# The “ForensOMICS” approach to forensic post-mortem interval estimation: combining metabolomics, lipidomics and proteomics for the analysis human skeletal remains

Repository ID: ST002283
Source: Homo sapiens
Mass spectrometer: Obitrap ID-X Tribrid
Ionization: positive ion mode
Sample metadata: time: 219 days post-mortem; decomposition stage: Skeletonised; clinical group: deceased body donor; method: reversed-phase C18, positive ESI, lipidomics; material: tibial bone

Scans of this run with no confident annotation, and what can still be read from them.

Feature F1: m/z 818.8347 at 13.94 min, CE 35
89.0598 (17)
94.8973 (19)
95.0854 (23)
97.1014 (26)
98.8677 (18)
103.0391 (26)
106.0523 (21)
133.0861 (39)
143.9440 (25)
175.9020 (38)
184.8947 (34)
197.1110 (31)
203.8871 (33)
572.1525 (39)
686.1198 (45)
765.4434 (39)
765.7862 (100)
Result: Likely the lipid Cer 54:0;O3 (C54H109NO4, [M+H-H2O]+). Much of the strong signal is not assigned to this ion. The spectrum may be mixed.

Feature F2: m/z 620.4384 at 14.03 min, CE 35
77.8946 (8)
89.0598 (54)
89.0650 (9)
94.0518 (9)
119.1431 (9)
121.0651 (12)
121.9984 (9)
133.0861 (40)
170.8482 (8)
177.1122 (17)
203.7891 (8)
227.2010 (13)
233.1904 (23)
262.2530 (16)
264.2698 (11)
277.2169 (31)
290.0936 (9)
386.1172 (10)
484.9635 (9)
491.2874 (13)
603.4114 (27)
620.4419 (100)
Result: Mass differences fit NH3 to 603.4114. Fragments with one fitting formula: 121.0651 C8H9O+, 89.0598 C4H9O2+. Often a marker: 89.0598 (polyethylene glycol unit); isomers are possible. No formula scored well. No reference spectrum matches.

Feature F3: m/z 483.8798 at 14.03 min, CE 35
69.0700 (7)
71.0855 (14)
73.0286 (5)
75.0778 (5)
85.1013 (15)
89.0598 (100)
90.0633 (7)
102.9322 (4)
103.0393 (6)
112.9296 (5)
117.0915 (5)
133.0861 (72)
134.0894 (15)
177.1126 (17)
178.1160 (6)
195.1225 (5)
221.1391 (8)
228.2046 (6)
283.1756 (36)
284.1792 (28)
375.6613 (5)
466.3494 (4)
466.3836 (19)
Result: Fragments with one fitting formula: 103.0393 C4H7O3+, 89.0598 C4H9O2+, 85.1013 C6H13+, 71.0855 C5H11+, 69.0700 C5H9+. Often a marker: 89.0598 (polyethylene glycol unit); isomers are possible. No formula scored well. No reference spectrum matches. The spectrum may be mixed.

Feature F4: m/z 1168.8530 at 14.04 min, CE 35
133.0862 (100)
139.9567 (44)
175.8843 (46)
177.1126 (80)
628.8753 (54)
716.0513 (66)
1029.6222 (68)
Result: Ion formula probably C58H122NO21+. Much of the strong signal is not assigned to this ion.

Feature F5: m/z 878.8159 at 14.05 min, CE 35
95.0855 (14) C7H11+
97.1012 (9) C7H13+
109.1013 (15) C8H13+
113.0596 (6) C6H9O2+
117.0912 (19) C6H13O2+
121.1011 (8) C9H13+
131.0704 (8) C6H11O3+
133.0861 (100)
157.8860 (6)
165.0918 (8) C10H13O2+
177.1125 (41)
178.1161 (6)
189.9343 (6)
221.1389 (18)
265.1642 (7) C12H25O6+
283.1747 (7)
341.3425 (12) C22H45O2+
382.3624 (6)
493.0955 (6)
506.5095 (7)
577.5200 (37) C37H69O4+
578.5239 (68)
579.5312 (33)
580.5377 (44)
605.5505 (24) C39H73O4+
606.5541 (53)
862.6159 (7)
869.6597 (6)
Result: Likely formula C55H104O6 ([M+NH4]+, ion C55H108NO6+). Class: Glycerolipids. Estimated probability 0.90. The spectrum may be mixed.

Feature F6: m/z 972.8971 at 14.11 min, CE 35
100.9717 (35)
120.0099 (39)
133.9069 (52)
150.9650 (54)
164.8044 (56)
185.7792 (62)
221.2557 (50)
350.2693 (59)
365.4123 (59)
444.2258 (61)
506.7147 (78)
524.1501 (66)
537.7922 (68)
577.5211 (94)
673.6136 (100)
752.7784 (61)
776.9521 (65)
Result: Composition C62H118NO6+; not identified further. Much of the strong signal is not assigned to this ion.

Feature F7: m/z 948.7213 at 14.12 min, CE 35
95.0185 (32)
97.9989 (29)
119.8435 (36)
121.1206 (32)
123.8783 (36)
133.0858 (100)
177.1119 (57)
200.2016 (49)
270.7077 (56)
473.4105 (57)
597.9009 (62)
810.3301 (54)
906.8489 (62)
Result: Ion formula probably C48H102NO16+. A better scan would help confirm this. Much of the strong signal is not assigned to this ion.

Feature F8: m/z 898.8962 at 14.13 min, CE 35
93.0700 (11) C7H9+
95.0856 (48) C7H11+
97.1011 (20) C7H13+
107.0856 (8) C8H11+
109.1012 (40) C8H13+
111.1171 (10) C8H15+
121.1012 (18) C9H13+
123.1170 (15) C9H15+
131.1718 (5)
135.1170 (11) C10H15+
137.1326 (12) C10H17+
149.1331 (9) C11H17+
151.1484 (6) C11H19+
289.2890 (7) C21H37+
300.7227 (6)
407.9288 (7)
446.1389 (7)
473.1596 (7)
519.1163 (7)
540.7962 (7)
594.5909 (8)
601.5182 (22)
793.9312 (7)
817.8530 (25) C59H109+ loss of CH7NO3
827.8440 (12)
845.8484 (23) C60H109O+ loss of 2 H2O + NH3
863.8590 (100) C60H111O2+ loss of H2O + NH3
890.8189 (9)
Result: Likely formula C60H112O3 ([M+NH4]+, ion C60H116NO3+). Estimated probability 0.84.
